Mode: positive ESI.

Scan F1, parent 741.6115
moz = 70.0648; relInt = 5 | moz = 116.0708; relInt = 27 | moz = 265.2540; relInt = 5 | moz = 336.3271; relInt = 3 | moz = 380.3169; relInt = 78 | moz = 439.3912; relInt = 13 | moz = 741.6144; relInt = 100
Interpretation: Formula candidates: C46H81N2O5+ 0.12. Small ions: 116.0708 C5H10NO2+, 70.0648 C4H8N+. RT = 21.8 min

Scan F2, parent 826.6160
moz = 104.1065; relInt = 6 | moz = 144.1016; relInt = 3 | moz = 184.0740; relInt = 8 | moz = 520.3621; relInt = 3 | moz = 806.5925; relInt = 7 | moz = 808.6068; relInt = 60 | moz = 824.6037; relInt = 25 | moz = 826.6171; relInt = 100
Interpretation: Precursor loses H2O to 808.6068. Small ions: 104.1065 C5H14NO+. RT = 20.0 min

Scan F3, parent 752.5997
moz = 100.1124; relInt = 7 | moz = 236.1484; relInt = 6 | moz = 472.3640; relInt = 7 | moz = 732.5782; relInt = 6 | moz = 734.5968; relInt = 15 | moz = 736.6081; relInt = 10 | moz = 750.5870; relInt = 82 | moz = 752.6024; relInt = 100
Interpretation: Formula candidates: C44H82NO8+ 0.32; C42H83NNaO8+ 0.14. Small ions: 100.1124 C6H14N+. RT = 20.6 min

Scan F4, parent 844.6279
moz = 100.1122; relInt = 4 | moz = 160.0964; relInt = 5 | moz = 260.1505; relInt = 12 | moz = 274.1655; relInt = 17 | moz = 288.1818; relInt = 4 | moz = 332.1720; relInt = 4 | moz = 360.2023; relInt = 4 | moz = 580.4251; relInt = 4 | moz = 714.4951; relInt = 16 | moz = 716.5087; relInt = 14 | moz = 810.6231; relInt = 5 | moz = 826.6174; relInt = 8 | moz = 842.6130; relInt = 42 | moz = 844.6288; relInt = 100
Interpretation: Precursor loses H2O to 826.6174. Small ions: 160.0964 C7H14NO3+, 100.1122 C6H14N+. RT = 20.4 min

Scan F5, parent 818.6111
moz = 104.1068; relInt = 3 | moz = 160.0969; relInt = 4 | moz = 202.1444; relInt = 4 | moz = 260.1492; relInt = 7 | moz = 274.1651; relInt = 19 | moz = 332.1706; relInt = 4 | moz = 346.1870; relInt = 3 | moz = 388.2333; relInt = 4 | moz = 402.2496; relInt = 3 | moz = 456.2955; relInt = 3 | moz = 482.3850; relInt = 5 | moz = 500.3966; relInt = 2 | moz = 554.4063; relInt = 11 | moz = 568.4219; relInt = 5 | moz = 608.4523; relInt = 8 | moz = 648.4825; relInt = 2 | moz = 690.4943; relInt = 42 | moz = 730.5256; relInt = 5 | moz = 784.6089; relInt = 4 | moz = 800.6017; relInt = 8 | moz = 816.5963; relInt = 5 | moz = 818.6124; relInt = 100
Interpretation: Precursor loses H2O to 800.6017. Small ions: 160.0969 C7H14NO3+, 104.1068 C5H14NO+. RT = 20.3 min

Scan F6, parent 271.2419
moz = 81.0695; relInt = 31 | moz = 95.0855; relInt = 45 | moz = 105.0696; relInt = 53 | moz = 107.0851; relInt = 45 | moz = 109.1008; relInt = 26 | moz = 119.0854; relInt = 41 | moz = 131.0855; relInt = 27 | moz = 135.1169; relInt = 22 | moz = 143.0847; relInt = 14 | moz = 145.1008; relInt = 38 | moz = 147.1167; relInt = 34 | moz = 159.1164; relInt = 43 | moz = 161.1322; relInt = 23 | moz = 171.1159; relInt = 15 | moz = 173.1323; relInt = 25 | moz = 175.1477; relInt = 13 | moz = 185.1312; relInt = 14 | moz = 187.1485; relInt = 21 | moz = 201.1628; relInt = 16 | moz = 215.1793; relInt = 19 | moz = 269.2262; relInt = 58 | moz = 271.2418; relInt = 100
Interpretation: Ion formula C20H31+; adduct and structure open. RT = 25.0 min.
Peak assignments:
- 81.0695: C6H9+
- 95.0855: C7H11+
- 105.0696: C8H9+
- 107.0851: C8H11+
- 109.1008: C8H13+
- 119.0854: C9H11+
- 135.1169: C10H15+
- 143.0847: C11H11+
- 161.1322: C12H17+
- 173.1323: C13H17+
- 175.1477: C13H19+
- 187.1485: C14H19+
- 201.1628: C15H21+
- 215.1793: C16H23+
- 271.2418: C20H31+ (precursor)

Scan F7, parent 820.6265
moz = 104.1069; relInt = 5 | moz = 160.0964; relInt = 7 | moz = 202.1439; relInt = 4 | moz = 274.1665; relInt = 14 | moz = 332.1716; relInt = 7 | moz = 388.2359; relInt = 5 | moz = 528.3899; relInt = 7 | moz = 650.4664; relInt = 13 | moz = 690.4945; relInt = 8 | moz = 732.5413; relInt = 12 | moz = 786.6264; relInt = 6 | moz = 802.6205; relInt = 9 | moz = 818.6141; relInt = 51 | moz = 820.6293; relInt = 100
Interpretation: Small ions: 160.0964 C7H14NO3+, 104.1069 C5H14NO+. RT = 20.6 min

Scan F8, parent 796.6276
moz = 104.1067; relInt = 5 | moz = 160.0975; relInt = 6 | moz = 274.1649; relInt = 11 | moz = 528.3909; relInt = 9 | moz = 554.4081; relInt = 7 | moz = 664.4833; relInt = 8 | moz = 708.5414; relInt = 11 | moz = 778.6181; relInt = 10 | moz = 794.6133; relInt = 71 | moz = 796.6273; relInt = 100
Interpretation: Precursor loses H2O to 778.6181. Small ions: 104.1067 C5H14NO+. RT = 20.6 min

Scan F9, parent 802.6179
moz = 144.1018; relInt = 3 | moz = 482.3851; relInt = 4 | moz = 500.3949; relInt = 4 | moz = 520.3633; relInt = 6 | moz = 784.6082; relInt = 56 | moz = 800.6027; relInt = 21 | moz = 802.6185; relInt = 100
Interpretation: Precursor loses H2O to 784.6082. Small ions: 144.1018 C7H14NO2+. RT = 20.4 min

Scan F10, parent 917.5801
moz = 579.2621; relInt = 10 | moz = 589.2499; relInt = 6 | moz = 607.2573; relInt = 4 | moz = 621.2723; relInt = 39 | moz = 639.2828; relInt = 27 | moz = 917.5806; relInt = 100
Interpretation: Ion formula probably C56H77N4O7+. RT = 22.4 min.
Peak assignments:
- 579.2621: C36H37NO6+•
- 607.2573: C37H37NO7+•
- 621.2723: C36H37N4O6+
- 639.2828: C36H39N4O7+
- 917.5806: C56H77N4O7+ (precursor)

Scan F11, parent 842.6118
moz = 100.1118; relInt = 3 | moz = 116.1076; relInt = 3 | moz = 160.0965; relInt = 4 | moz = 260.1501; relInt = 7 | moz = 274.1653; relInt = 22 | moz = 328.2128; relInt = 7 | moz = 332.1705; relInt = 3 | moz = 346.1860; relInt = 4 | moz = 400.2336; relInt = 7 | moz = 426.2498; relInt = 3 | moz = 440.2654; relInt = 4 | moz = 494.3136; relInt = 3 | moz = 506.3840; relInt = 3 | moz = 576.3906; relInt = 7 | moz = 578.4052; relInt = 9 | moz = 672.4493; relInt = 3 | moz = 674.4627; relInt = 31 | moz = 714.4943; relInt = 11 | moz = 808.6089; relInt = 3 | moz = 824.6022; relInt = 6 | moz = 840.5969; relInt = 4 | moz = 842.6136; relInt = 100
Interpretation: Precursor loses H2O to 824.6022. Small ions: 160.0965 C7H14NO3+, 100.1118 C6H14N+. RT = 20.2 min

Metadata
Sample origin: Dictyota menstrualis
Instrument: impact II
Preparation in this study: Organic extracts (MeOH; BuOH and EtOAc fractions of Dichothrix) analyzed by LC-MS/MS on a Bruker impact II.
Study: Sea Urchin Feeding studies
